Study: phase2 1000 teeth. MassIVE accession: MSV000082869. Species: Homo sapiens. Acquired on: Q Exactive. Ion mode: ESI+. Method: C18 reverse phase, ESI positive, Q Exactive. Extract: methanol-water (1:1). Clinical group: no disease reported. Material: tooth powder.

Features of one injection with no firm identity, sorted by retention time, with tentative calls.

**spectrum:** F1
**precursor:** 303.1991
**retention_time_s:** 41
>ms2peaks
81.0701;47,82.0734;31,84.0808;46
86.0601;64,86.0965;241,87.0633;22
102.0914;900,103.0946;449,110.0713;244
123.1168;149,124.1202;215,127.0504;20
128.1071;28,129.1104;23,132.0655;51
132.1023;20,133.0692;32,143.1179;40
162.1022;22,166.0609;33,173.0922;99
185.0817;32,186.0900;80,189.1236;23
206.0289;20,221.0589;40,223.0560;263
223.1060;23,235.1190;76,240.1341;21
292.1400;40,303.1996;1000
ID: C15H28NO5+; most likely C15H27NO5 as [M+H]+. No structure assigned. What was isolated is the M+1 isotope of that ion.

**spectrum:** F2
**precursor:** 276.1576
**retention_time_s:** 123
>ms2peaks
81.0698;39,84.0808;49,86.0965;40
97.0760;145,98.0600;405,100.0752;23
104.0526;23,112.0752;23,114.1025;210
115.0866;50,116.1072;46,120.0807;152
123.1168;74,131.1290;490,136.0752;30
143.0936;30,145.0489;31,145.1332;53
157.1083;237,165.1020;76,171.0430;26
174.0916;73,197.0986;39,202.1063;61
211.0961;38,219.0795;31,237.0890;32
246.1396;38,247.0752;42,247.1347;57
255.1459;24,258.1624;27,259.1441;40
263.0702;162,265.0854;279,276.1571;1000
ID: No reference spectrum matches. No formula scored well. Low-mass fragments fit 157.1083 C6H13N4O+, 131.1290 C5H15N4+, 123.1168 C9H15+, 120.0807 C8H10N+, 116.1072 C6H14NO+, 115.0866 C5H11N2O+, 114.1025 C5H12N3+, 97.0760 C5H9N2+, 86.0965 C5H12N+, 84.0808 C5H10N+, 81.0698 C6H9+.

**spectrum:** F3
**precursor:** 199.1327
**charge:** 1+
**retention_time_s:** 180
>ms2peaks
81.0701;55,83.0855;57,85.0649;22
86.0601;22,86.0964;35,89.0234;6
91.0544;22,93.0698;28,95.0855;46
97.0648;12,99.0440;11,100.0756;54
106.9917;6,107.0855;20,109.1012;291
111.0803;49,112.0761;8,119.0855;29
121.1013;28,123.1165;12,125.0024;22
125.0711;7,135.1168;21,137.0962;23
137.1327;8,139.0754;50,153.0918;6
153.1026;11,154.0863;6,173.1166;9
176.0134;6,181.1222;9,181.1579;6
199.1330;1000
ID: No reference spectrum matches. No formula scored well. Low-mass fragments fit 137.0962 C9H13O+, 135.1168 C10H15+, 121.1013 C9H13+, 109.1012 C8H13+, 107.0855 C8H11+, 95.0855 C7H11+, 93.0698 C7H9+, 85.0649 C5H9O+, 83.0855 C6H11+, 81.0701 C6H9+.

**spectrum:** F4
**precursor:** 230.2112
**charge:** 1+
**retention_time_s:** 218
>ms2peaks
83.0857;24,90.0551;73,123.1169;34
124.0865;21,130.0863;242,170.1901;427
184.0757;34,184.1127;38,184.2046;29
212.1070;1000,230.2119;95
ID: C13H28NO2+; most likely C13H27NO2 as [M+H]+. No structure assigned.

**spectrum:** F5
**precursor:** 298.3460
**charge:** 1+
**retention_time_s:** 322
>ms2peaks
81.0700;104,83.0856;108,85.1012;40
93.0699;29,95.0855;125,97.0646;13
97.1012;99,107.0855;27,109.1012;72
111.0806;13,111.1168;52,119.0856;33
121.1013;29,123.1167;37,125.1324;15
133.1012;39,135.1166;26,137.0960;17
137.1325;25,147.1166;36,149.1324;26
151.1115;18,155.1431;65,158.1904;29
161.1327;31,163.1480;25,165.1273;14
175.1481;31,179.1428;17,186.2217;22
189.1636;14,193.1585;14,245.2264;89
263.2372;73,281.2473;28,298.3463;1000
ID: Ion formula probably C20H44N+.

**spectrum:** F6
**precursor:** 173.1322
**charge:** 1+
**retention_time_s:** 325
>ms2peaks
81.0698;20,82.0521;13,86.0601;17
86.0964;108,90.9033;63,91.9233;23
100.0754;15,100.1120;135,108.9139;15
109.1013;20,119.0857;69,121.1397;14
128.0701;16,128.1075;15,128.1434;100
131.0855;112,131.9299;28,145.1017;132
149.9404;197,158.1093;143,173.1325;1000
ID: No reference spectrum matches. No formula scored well. Neutral losses: C2H4 to 145.1017, C3H6 to 131.0855. Low-mass fragments fit 145.1017 C11H13+, 131.0855 C10H11+, 119.0857 C9H11+, 81.0698 C6H9+.

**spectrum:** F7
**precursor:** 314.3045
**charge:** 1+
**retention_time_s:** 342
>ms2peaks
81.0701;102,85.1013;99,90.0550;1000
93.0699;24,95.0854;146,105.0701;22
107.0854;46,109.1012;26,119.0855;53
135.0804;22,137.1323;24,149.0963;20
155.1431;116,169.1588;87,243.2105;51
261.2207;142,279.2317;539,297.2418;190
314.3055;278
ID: Ion formula probably C19H40NO2+.
Annotated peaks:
- 81.0701 C6H9+
- 85.1013 C6H13+
- 90.0550 C3H8NO2+
- 95.0854 C7H11+
- 107.0854 C8H11+
- 119.0855 C9H11+ (loss of C10H29NO2)
- 155.1431 C10H19O+ (loss of C9H21NO)
- 169.1588 C11H21O+ (loss of C8H19NO)
- 314.3055 C19H40NO2+ precursor

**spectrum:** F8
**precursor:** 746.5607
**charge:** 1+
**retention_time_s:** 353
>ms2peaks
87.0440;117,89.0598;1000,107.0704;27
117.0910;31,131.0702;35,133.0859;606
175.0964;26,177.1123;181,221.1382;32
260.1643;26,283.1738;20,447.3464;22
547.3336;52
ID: Ion formula probably C37H80NO13+.
Annotated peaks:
- 87.0440 C4H7O2+
- 89.0598 C4H9O2+
- 133.0859 C6H13O3+
- 177.1123 C8H17O4+
- 547.3336 C24H51O13+ (loss of C13H29N)
Chance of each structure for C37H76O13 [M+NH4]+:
- CCCCCCCCCCCCCOCCOCCOCCOCCOCCOCCOCCOCCOCCOCCOCCOCCO 16%
- CCCCCCCCCCCC(C)OCCOCCOCCOCCOCCOCCOCCOCCOCCOCCOCCOCCO (in silico) 6%
- something else 78%

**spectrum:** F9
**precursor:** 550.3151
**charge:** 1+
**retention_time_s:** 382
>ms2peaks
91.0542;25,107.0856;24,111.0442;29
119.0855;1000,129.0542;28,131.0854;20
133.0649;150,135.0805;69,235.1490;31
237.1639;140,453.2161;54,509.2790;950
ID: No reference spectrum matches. Ranked ion formulas (unconfirmed): C33H44NO6+ 0.79. Assuming C33H44NO6+: fragment formulas: 237.1639 C18H21+, 135.0805 C9H11O+, 133.0649 C9H9O+, 119.0855 C9H11+.

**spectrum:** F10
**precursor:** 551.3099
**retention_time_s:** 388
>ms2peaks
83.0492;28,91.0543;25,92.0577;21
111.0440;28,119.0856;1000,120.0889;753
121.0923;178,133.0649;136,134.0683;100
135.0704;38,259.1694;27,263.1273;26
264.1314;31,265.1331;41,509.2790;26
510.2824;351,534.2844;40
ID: Ion formula probably C28H49NaO7P+. This ion alone may not settle the call. Much of the strong signal is not assigned to this ion.

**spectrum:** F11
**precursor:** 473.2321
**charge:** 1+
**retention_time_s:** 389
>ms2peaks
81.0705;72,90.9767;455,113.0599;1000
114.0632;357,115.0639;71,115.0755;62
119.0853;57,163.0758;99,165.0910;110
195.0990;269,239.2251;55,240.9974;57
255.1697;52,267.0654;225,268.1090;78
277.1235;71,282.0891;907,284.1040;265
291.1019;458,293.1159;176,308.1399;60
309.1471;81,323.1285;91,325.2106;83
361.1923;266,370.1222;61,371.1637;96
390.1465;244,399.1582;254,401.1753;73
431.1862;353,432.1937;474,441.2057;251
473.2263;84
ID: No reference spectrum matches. No formula scored well. Neutral losses: CH4O to 441.2057, C3H6 to 431.1862. Low-mass fragments fit 119.0853 C9H11+, 115.0755 C6H11O2+, 113.0599 C6H9O2+, 81.0705 C6H9+.

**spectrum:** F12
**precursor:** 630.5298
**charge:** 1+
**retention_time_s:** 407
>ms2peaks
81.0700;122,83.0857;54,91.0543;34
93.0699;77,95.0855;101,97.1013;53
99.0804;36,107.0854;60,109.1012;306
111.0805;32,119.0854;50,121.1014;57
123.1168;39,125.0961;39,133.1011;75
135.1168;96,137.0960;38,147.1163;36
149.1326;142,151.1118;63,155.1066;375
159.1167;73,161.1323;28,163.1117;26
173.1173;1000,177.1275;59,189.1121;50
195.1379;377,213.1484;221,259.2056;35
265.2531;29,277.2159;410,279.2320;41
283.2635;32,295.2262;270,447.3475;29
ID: Ion formula probably C36H72NO7+.
Annotated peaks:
- 81.0700 C6H9+
- 83.0857 C6H11+
- 93.0699 C7H9+
- 95.0855 C7H11+
- 97.1013 C7H13+
- 107.0854 C8H11+
- 109.1012 C8H13+
- 119.0854 C9H11+
- 121.1014 C9H13+
- 133.1011 C10H13+
- 135.1168 C10H15+
- 149.1326 C11H17+
- 151.1118 C10H15O+
- 155.1066 C9H15O2+
- 159.1167 C12H15+
- 173.1173 C9H17O3+
- 177.1275 C12H17O+
- 189.1121 C9H17O4+
- 195.1379 C12H19O2+
- 213.1484 C12H21O3+
- 277.2159 C18H29O2+
- 279.2320 C18H31O2+
- 295.2262 C18H31O3+

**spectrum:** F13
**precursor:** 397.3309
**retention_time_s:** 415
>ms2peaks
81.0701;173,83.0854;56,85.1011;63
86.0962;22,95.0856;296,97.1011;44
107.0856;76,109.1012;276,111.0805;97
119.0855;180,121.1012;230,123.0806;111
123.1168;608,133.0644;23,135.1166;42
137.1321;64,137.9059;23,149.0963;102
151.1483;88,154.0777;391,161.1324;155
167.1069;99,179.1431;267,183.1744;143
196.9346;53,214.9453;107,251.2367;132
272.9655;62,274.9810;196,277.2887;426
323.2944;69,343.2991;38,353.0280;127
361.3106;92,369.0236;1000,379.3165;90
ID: The ion is C24H45O4+.
Annotated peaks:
- 81.0701 C6H9+
- 83.0854 C6H11+
- 85.1011 C6H13+
- 95.0856 C7H11+
- 97.1011 C7H13+
- 107.0856 C8H11+
- 109.1012 C8H13+
- 111.0805 C7H11O+
- 119.0855 C9H11+
- 121.1012 C9H13+
- 123.0806 C8H11O+
- 123.1168 C9H15+
- 135.1166 C10H15+
- 137.1321 C10H17+
- 149.0963 C10H13O+
- 151.1483 C11H19+
- 161.1324 C12H17+
- 167.1069 C10H15O2+
- 179.1431 C12H19O+
- 183.1744 C12H23O+
- 251.2367 C17H31O+ (loss of C7H14O3)
- 277.2887 C20H37+ (loss of C4H8O4)
- 323.2944 C21H39O2+ (loss of C3H6O2)
- 361.3106 C24H41O2+ (loss of 2 H2O)

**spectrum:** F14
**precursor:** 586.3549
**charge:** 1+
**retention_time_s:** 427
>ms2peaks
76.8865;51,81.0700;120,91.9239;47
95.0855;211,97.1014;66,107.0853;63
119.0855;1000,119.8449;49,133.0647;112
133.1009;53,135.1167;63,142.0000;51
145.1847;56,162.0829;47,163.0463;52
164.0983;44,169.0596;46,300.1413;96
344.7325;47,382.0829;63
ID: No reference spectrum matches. No formula scored well. Low-mass fragments fit 135.1167 C10H15+, 133.1009 C10H13+, 119.0855 C9H11+, 107.0853 C8H11+, 97.1014 C7H13+, 95.0855 C7H11+, 81.0700 C6H9+.

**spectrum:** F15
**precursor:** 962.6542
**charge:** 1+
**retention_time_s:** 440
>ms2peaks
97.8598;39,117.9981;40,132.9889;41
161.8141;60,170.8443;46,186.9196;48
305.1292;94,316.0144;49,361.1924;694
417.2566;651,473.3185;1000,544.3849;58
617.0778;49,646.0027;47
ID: C58H94NO6P2+; most likely C29H45O3P as [2M+NH4]+. No structure assigned. Likely class: Benzene and substituted derivatives. This ion alone may not settle the call.
Annotated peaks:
- 361.1924 C21H30O3P+

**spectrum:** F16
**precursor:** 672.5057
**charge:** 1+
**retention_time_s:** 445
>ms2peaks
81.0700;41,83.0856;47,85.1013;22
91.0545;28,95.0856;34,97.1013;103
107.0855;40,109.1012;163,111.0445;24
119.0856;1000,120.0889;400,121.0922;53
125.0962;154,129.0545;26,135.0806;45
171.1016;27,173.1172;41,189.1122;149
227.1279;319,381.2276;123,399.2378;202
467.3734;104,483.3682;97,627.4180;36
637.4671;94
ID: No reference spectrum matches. No formula scored well. Low-mass fragments fit 125.0962 C8H13O+, 119.0856 C9H11+, 109.1012 C8H13+, 97.1013 C7H13+.

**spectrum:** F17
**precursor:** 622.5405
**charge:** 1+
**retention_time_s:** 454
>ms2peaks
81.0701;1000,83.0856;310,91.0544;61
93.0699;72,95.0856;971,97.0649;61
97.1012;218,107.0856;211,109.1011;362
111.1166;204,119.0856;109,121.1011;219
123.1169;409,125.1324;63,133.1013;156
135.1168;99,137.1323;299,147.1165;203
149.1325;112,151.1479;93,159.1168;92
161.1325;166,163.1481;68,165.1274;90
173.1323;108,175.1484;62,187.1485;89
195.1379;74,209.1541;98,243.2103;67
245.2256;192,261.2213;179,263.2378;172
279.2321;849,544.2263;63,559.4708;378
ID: Ion formula probably C38H72NO5+.
Annotated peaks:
- 81.0701 C6H9+
- 83.0856 C6H11+
- 91.0544 C7H7+
- 93.0699 C7H9+
- 95.0856 C7H11+
- 97.0649 C6H9O+
- 97.1012 C7H13+
- 107.0856 C8H11+
- 109.1011 C8H13+
- 111.1166 C8H15+
- 119.0856 C9H11+
- 121.1011 C9H13+
- 123.1169 C9H15+
- 125.1324 C9H17+
- 133.1013 C10H13+
- 135.1168 C10H15+
- 137.1323 C10H17+
- 147.1165 C11H15+
- 149.1325 C11H17+
- 151.1479 C11H19+
- 159.1168 C12H15+
- 161.1325 C12H17+
- 163.1481 C12H19+
- 165.1274 C11H17O+
- 173.1323 C13H17+
- 175.1484 C13H19+
- 187.1485 C14H19+
- 195.1379 C12H19O2+
- 209.1541 C13H21O2+
- 243.2103 C18H27+
- 245.2256 C18H29+
- 261.2213 C18H29O+
- 263.2378 C18H31O+
- 279.2321 C18H31O2+
- 559.4708 C36H63O4+ (loss of C2H9NO)
